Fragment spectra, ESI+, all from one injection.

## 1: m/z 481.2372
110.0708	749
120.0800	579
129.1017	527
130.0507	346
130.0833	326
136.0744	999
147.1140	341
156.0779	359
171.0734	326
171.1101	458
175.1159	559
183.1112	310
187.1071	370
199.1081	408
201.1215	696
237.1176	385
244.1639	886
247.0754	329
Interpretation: No formula scored well. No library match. Retention time: 3.3 min.

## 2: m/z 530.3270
136.0721	98
156.1126	110	C7H14N3O+
158.0923	70	C6H12N3O2+
171.1132	151	C8H15N2O2+
173.0891	77
175.1185	364	C6H15N4O2+
187.1423	105	C9H19N2O2+
197.1267	74	C10H17N2O2+
199.1076	150	C9H15N2O3+
199.1809	91	C11H23N2O+
215.1369	141
225.1227	211	C11H17N2O3+
229.1569	68	C16H21O+
243.1326	178
271.1749	212	C12H23N4O3+
282.1437	72
300.1545	84	C13H22N3O5+
530.3284	999	C23H44N7O7+ (precursor)
Interpretation: Best ion formula, uncertain: C23H44N7O7+. Retention time: 3.5 min.

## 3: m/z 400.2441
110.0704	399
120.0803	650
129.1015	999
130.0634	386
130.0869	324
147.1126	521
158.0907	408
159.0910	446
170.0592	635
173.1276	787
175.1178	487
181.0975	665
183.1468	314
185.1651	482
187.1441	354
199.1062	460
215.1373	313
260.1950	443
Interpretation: Small ions: 159.0910 C10H11N2+, 110.0704 C5H8N3+. Often a marker: 159.0910 (tryptophan immonium), 110.0704 (histidine immonium); isomers are possible. No formula scored well. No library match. Retention time: 3.3 min.

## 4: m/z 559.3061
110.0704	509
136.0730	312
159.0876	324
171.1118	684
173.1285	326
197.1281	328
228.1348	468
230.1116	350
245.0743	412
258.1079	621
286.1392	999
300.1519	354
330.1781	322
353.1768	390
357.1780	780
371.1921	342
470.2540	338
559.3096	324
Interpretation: Small ions: 110.0704 C5H8N3+. Often a marker: 110.0704 (histidine immonium); isomers are possible. No formula scored well. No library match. Retention time: 2.7 min.

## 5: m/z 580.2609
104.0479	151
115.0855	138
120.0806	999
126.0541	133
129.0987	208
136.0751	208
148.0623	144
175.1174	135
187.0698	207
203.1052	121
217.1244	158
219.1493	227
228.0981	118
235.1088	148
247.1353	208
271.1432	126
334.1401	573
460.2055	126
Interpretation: Small ions: 115.0855 C5H11N2O+. No formula scored well. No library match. Retention time: 3.0 min.

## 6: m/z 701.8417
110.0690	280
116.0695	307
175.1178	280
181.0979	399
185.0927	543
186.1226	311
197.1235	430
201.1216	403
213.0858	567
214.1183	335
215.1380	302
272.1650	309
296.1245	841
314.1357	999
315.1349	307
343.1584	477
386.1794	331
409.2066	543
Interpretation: Small ions: 116.0695 C5H10NO2+. No formula scored well. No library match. Retention time: 3.4 min.

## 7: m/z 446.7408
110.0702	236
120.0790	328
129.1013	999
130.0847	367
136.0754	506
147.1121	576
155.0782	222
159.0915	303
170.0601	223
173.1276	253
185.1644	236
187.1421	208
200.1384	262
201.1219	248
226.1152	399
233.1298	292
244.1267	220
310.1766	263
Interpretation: Small ions: 147.1121 C6H15N2O2+, 110.0702 C5H8N3+. Often a marker: 110.0702 (histidine immonium); isomers are possible. No formula scored well. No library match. Retention time: 3.0 min.

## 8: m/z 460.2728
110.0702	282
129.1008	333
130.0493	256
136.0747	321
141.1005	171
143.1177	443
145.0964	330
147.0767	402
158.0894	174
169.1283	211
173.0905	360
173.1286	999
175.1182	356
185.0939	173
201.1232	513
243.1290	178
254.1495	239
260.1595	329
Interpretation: Small ions: 145.0964 C6H13N2O2+, 143.1177 C7H15N2O+, 130.0493 C5H8NO3+, 110.0702 C5H8N3+. Often a marker: 110.0702 (histidine immonium); isomers are possible. No formula scored well. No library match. Retention time: 3.0 min.

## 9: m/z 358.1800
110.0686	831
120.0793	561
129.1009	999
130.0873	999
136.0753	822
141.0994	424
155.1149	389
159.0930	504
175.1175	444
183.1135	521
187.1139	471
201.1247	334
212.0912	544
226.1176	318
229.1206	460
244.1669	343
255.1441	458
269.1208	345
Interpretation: No formula scored well. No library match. Retention time: 3.4 min.

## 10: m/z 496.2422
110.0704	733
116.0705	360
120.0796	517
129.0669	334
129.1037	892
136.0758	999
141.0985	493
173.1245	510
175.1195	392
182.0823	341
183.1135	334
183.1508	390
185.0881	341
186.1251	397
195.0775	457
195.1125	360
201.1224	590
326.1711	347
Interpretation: Small ions: 136.0758 C8H10NO+, 116.0705 C5H10NO2+, 110.0704 C5H8N3+. Often a marker: 136.0758 (tyrosine immonium), 110.0704 (histidine immonium); isomers are possible. No formula scored well. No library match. Retention time: 2.8 min.

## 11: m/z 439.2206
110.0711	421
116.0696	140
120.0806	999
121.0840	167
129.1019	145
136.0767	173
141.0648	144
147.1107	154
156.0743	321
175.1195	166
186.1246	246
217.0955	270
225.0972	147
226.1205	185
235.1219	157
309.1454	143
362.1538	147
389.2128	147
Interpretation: Small ions: 141.0648 C6H9N2O2+, 116.0696 C5H10NO2+. No formula scored well. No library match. Retention time: 2.8 min.

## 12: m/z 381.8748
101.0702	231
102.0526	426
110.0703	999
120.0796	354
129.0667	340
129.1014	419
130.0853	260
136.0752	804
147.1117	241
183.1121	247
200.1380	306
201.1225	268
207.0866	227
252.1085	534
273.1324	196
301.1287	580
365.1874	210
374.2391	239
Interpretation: Small ions: 147.1117 C6H15N2O2+, 110.0703 C5H8N3+, 101.0702 C4H9N2O+. Often a marker: 110.0703 (histidine immonium); isomers are possible. No formula scored well. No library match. Retention time: 3.1 min.

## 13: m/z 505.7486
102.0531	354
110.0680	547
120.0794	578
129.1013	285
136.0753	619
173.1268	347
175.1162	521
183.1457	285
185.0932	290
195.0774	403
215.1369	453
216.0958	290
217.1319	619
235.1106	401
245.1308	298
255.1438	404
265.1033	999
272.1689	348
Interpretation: No formula scored well. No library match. Retention time: 3.4 min.

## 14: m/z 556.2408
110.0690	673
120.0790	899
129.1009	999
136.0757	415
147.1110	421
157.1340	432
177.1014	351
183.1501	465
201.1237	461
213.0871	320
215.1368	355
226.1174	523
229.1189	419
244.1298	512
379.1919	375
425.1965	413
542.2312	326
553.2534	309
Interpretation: Small ions: 136.0757 C8H10NO+. Often a marker: 136.0757 (tyrosine immonium); isomers are possible. No formula scored well. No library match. Retention time: 3.7 min.

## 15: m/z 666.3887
110.0701	356	C5H8N3+
136.0746	184	C8H10NO+
155.0811	192	C7H11N2O2+
164.1163	229
187.1047	296
201.1218	192	C9H17N2O3+
209.1399	918
237.1340	764	C11H17N4O2+
332.2099	334	C22H26N3+
350.2209	226	C22H28N3O+
430.2607	221	C14H36N7O8+
448.2528	522	C22H34N5O5+
465.2329	222	C22H33N4O7+
492.3210	190	C19H42N9O6+
520.3192	228
521.3187	176
622.0242	260
666.3893	999	C30H52N9O8+ (precursor)
Interpretation: C30H52N9O8+; most likely C30H51N9O8 as [M+H]+. No structure assigned. This scan alone may not settle the call. Retention time: 3.0 min.

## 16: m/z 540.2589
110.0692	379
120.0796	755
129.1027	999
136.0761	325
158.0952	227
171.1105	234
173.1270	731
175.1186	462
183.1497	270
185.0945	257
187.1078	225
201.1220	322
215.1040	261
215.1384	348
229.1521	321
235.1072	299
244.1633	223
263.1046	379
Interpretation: Small ions: 158.0952 C11H12N+, 136.0761 C8H10NO+. Often a marker: 136.0761 (tyrosine immonium); isomers are possible. No formula scored well. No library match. Retention time: 3.5 min.

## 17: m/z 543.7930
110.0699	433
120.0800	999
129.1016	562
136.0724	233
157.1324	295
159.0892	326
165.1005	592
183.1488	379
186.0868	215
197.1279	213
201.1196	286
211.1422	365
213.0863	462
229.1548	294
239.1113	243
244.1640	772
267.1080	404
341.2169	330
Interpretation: No formula scored well. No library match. Retention time: 3.7 min.

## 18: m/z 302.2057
110.0714	261	C5H8N3+
120.0797	212
129.1023	76
141.1009	85	C7H13N2O+
143.1168	999	C7H15N2O+
145.1245	85
149.0644	74
170.0628	89
171.1119	131	C8H15N2O2+
173.0887	113
173.1292	84
183.1439	80
185.0979	103
201.1192	75
212.0435	78
212.1136	85
224.0789	73
253.1639	110
Interpretation: Best ion formula, uncertain: C14H28N3O4+. This spectrum alone may not be enough to confirm it. Retention time: 3.6 min.
Possible structures for C14H27N3O4 [M+H]+ (probability): Gly-Leu-Leu, CC(C)CC(NC(=O)C(CC(C)C)NC(=O)CN)C(=O)O (5%); Gly-Leu-Ile, CCC(C)C(NC(=O)C(CC(C)C)NC(=O)CN)C(=O)O (4%); CC(C)CC(N)C(=O)NCC(=O)NC(CC(C)C)C(=O)O (3%); something else (88%)

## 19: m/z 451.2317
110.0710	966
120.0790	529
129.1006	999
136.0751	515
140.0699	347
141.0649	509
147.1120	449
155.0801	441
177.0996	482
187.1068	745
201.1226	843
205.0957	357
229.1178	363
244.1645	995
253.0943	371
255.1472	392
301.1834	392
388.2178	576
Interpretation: Small ions: 147.1120 C6H15N2O2+, 141.0649 C6H9N2O2+. No formula scored well. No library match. Retention time: 2.7 min.

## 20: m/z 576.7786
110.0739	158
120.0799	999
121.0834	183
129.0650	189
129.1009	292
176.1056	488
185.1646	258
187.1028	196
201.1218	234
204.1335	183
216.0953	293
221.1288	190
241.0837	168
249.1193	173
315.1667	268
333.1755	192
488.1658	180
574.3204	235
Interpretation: Small ions: 129.0650 C5H9N2O2+. No formula scored well. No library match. Retention time: 2.8 min.

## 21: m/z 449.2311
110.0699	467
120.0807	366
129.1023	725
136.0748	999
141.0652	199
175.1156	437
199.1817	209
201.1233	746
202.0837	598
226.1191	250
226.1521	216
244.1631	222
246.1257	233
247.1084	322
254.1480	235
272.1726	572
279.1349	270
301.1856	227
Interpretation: No formula scored well. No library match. Retention time: 2.7 min.

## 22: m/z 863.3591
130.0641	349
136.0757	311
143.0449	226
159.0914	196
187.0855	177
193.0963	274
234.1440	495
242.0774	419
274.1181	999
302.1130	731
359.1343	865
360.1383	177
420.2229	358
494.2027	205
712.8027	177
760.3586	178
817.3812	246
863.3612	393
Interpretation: Small ions: 136.0757 C8H10NO+, 130.0641 C9H8N+. Often a marker: 136.0757 (tyrosine immonium), 130.0641 (indole methylene); isomers are possible. No formula scored well. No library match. Retention time: 3.9 min.

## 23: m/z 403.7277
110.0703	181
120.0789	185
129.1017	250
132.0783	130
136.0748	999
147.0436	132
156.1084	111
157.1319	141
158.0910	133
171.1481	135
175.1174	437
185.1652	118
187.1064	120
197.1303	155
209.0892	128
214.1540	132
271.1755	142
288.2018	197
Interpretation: Small ions: 158.0910 C6H12N3O2+, 110.0703 C5H8N3+. Often a marker: 110.0703 (histidine immonium); isomers are possible. No formula scored well. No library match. Retention time: 3.0 min.

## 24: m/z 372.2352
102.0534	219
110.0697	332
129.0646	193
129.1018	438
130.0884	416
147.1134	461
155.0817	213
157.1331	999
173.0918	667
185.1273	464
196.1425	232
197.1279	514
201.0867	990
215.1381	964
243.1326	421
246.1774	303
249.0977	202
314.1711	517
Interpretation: Small ions: 129.0646 C5H9N2O2+. No formula scored well. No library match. Retention time: 3.5 min.

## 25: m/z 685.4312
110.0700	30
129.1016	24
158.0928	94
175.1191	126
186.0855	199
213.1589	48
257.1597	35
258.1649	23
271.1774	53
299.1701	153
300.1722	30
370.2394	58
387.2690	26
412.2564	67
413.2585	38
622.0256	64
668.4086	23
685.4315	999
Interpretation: Small ions: 110.0700 C5H8N3+. Often a marker: 110.0700 (histidine immonium); isomers are possible. Tentative formulas, best first: C41H57N4O5+ 0.10. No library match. Retention time: 2.8 min.

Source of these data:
Sample origin: Mus musculus
MS platform: maXis
Study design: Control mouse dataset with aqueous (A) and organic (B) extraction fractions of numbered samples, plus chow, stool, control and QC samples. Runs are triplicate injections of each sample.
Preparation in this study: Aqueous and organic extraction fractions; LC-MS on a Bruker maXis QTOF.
Extract: aqueous
Project: Mouse dataset
